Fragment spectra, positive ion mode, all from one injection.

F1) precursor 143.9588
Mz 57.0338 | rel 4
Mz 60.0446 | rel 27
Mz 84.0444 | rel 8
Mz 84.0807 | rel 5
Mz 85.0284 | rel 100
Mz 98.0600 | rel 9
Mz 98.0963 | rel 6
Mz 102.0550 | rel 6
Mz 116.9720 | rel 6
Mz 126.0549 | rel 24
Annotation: Likely inorganic or metal-containing ion. This scan alone may not settle the call. Eluted at 3.2 min.

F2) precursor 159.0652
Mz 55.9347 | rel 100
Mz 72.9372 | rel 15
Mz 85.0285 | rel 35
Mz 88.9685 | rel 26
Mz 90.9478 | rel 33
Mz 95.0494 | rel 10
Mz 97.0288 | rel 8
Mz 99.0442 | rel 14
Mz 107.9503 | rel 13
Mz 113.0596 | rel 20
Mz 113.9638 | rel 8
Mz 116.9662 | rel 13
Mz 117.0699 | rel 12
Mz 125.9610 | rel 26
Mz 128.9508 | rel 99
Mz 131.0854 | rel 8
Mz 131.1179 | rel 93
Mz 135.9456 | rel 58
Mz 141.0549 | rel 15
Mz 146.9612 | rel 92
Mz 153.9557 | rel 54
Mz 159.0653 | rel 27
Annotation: Ion formula probably C7H11O4+. Some main peaks are unassigned, so the spectrum may be mixed. Eluted at 3.3 min.

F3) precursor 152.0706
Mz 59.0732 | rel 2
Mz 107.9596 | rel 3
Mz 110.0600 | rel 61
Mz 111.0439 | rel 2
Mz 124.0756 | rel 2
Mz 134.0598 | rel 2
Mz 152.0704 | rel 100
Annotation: [M+H]+ of C8H9NO2, probably Acetaminophen, CC(=O)Nc1ccc(O)cc1. Eluted at 3.1 min.
Structure candidates for C8H9NO2 [M+H]+, most likely first: 0.72 Acetaminophen, CC(=O)Nc1ccc(O)cc1 | 0.28 none of these
Peak assignments: 152.0704 C8H10NO2+ (precursor) | 110.0600 C6H8NO+ (C2H2O lost)

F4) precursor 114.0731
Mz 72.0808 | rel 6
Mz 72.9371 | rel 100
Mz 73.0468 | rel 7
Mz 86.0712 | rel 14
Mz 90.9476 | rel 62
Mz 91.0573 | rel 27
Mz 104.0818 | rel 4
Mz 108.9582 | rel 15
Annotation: Not annotated. Eluted at 3.2 min.

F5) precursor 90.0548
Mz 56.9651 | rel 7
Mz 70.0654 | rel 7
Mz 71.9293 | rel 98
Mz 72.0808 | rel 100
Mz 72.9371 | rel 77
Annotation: Ion formula probably C3H8NO2+. Some main peaks are unassigned, so the spectrum may be mixed. Eluted at 3.1 min.

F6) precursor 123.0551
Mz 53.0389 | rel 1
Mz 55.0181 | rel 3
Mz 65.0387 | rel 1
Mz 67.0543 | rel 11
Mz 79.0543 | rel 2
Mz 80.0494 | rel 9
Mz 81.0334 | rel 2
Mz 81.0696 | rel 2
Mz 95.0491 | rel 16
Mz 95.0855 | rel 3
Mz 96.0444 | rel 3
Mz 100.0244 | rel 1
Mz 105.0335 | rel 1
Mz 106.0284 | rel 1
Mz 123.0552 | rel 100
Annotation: Composition C6H7N2O+; not identified further. Eluted at 3.2 min.
Peak assignments: 123.0552 C6H7N2O+ (precursor) | 106.0284 C6H4NO+ (NH3 lost) | 96.0444 C5H6NO+ (HCN lost) | 81.0334 C5H5O+ (CH2N2 lost) | 80.0494 C5H6N+ (HNCO lost) | 67.0543 C5H7+ (CN2O lost) | 65.0387 C5H5+ (CH2N2O lost) | 55.0181 C3H3O+ (C3H4N2 lost) | 53.0389 C4H5+ (C2H2N2O lost)

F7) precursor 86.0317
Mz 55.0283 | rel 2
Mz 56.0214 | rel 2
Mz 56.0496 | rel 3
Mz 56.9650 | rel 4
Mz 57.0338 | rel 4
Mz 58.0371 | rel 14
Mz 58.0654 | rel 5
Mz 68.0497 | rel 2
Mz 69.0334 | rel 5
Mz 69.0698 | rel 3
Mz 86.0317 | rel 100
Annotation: Composition C4H5O2+; not identified further. The selected precursor is its M+1 isotope peak. Eluted at 3.1 min.

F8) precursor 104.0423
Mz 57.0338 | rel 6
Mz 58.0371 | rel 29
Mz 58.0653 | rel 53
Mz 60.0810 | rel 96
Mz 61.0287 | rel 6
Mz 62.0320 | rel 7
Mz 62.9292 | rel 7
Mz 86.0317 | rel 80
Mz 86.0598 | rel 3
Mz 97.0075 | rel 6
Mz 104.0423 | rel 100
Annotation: Composition C4H7O3+; not identified further. The selected precursor is its M+1 isotope peak. Eluted at 3.2 min.

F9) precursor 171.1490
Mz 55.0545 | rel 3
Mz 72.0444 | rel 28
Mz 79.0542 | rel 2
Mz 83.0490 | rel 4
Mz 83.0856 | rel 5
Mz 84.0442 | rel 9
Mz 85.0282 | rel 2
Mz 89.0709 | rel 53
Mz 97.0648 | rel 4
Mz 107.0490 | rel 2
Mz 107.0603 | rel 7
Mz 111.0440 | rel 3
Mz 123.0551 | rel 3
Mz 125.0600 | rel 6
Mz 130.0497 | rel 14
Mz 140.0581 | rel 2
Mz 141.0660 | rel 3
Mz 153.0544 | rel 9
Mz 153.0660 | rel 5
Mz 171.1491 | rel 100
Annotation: Ion C9H19N2O+, likely [M+H]+ of C9H18N2O; structure open. Eluted at 3.2 min.
Peak assignments: 171.1491 C9H19N2O+ (precursor) | 97.0648 C6H9O+ (C3H10N2 lost) | 89.0709 C3H9N2O+ (C6H10 lost) | 84.0442 C4H6NO+ (C5H13N lost) | 83.0856 C6H11+ (C3H8N2O lost) | 83.0490 C5H7O+ (C4H12N2 lost) | 79.0542 C6H7+ (C3H12N2O lost) | 72.0444 C3H6NO+ (C6H13N lost) | 55.0545 C4H7+ (C5H12N2O lost)

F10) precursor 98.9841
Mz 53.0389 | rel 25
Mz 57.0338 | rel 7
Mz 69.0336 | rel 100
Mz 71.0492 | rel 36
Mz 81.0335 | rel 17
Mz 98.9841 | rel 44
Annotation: Unassigned. Eluted at 3.1 min.

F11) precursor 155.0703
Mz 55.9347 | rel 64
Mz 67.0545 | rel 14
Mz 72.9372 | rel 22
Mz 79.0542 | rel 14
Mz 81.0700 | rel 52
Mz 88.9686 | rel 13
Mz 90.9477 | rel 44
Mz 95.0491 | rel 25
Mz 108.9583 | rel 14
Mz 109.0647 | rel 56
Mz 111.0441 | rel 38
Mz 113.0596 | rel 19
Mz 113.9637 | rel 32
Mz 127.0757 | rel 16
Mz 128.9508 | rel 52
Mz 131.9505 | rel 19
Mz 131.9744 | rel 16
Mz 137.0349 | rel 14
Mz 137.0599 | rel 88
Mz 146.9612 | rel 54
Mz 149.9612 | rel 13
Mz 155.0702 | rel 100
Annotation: Composition C8H11O3+; not identified further. Eluted at 3.2 min.

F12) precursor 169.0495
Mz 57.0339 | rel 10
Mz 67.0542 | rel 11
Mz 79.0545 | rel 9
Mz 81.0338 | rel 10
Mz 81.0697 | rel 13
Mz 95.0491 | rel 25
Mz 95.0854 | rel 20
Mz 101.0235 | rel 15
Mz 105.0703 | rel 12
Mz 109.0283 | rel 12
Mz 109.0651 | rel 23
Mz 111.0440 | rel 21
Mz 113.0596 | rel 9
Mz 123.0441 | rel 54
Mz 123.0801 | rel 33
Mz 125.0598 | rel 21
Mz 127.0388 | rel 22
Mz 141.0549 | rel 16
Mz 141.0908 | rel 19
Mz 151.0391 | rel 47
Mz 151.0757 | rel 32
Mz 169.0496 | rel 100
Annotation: Ion C8H9O4+, likely [M+H]+ of C8H8O4; structure open. Eluted at 3.1 min.
Structure candidates for C8H8O4 [M+H]+, most likely first: 0.17 Norcantharidin, O=C1OC(=O)C2C3CCC(O3)C12 | 0.83 none of these
Peak assignments: 169.0496 C8H9O4+ (precursor) | 151.0391 C8H7O3+ (H2O lost) | 141.0549 C7H9O3+ (CO lost) | 127.0388 C6H7O3+ (C2H2O lost) | 125.0598 C7H9O2+ (CO2 lost) | 123.0441 C7H7O2+ (CH2O2 lost) | 113.0596 C6H9O2+ (C2O2 lost) | 111.0440 C6H7O2+ (C2H2O2 lost) | 109.0283 C6H5O2+ (C2H4O2 lost) | 101.0235 C4H5O3+ (C4H4O lost) | 95.0491 C6H7O+ (C2H2O3 lost) | 81.0697 C6H9+ (C2O4 lost) | 81.0338 C5H5O+ (C3H4O3 lost) | 79.0545 C6H7+ (C2H2O4 lost) | 67.0542 C5H7+ (C3H2O4 lost) | 57.0339 C3H5O+ (C5H4O3 lost)

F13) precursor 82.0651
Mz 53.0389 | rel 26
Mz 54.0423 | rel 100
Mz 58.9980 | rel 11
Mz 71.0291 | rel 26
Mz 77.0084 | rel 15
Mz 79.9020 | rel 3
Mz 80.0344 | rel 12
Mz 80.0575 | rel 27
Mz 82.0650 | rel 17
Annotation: Ion formula probably C5H8N+. Eluted at 3.3 min.

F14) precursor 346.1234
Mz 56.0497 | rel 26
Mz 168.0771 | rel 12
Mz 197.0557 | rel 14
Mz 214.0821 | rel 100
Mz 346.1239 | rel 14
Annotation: Tentatively 3-(3-amino-3-carboxypropyl)uridine, NC(CCn1c(=O)ccn(C2OC(CO)C(O)C2O)c1=O)C(=O)O (C13H19N3O8, [M+H]+). Eluted at 3.2 min.
Structure candidates for C13H19N3O8 [M+H]+, most likely first: 0.66 3-(3-amino-3-carboxypropyl)uridine, NC(CCn1c(=O)ccn(C2OC(CO)C(O)C2O)c1=O)C(=O)O | 0.34 none of these
Peak assignments: 346.1239 C13H20N3O8+ (precursor) | 214.0821 C8H12N3O4+ (C5H8O4 lost) | 197.0557 C8H9N2O4+ (C5H11NO4 lost) | 168.0771 C7H10N3O2+ (C6H10O6 lost) | 56.0497 C3H6N+

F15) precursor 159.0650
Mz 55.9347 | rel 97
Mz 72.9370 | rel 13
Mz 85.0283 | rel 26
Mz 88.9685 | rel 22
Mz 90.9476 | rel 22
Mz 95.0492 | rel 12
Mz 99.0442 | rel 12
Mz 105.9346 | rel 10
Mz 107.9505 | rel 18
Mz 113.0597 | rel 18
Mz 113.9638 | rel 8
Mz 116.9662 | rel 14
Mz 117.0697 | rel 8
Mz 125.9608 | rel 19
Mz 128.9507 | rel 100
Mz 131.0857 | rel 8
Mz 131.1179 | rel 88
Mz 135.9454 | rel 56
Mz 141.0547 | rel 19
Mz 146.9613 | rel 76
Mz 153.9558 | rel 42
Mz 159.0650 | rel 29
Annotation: Ion formula probably C7H11O4+. Some main peaks are unassigned, so the spectrum may be mixed. Eluted at 3.2 min.

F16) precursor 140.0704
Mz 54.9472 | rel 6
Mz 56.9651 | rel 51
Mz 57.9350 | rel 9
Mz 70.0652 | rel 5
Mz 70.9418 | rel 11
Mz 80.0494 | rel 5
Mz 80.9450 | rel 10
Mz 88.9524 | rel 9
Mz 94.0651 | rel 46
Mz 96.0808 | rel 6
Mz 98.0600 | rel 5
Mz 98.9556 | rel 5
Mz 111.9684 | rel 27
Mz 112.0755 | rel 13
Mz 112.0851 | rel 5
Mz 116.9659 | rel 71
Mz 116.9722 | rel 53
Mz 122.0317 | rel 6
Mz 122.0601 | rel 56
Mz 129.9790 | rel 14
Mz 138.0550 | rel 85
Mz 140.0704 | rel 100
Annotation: Composition C7H10NO2+; not identified further. Eluted at 3.2 min.

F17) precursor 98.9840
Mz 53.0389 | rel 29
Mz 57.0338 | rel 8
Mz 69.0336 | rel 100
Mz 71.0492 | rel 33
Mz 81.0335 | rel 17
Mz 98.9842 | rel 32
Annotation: Not annotated. Eluted at 3.2 min.

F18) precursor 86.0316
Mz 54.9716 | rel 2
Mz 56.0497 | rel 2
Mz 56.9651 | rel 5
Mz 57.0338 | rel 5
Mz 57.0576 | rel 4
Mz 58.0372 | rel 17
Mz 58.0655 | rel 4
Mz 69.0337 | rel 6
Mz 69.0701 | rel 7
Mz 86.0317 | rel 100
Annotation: Composition C4H5O2+; not identified further. The selected precursor is its M+1 isotope peak. Eluted at 3.3 min.

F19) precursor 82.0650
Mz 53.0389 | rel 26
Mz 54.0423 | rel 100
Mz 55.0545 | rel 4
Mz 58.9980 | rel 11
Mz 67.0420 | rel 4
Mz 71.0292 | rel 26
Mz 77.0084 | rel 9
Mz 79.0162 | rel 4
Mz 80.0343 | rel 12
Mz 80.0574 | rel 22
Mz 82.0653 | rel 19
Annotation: Ion formula probably C5H8N+. Eluted at 3.2 min.

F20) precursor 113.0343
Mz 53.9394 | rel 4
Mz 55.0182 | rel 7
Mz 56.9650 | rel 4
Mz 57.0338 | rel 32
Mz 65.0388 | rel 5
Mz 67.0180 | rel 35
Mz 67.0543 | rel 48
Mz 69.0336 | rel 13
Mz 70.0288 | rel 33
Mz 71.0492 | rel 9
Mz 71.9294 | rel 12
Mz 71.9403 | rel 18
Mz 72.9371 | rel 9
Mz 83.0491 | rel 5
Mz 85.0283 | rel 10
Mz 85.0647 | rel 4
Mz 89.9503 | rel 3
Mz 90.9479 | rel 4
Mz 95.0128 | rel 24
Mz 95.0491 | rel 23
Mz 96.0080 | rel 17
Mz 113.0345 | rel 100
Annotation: [M+H]+ of C4H4N2O2, probably Uracil, O=c1cc[nH]c(=O)[nH]1. Eluted at 3.3 min.

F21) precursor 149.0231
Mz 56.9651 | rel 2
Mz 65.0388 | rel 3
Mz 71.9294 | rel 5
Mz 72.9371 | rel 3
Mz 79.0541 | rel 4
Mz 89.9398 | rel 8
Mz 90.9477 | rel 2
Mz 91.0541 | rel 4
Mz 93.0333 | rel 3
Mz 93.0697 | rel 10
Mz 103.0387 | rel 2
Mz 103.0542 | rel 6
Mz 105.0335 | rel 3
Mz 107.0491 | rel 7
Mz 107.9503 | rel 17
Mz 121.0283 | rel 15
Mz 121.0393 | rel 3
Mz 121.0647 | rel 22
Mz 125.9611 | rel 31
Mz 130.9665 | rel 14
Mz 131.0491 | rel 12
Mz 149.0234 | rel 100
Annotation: Likely inorganic or metal-containing ion. Eluted at 3.3 min.

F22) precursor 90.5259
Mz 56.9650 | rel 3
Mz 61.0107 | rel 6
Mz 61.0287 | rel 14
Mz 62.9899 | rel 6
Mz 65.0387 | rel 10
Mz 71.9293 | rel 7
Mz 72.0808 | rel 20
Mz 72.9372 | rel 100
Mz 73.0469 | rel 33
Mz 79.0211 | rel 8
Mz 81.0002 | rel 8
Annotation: Unknown. Eluted at 3.3 min.

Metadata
Source: Homo sapiens
Preparation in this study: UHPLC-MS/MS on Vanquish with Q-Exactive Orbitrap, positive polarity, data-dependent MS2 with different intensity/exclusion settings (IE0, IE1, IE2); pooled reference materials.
This injection: method: LC-MS/MS positive, data-dependent MS2 setting IE1; material: breast milk
Title: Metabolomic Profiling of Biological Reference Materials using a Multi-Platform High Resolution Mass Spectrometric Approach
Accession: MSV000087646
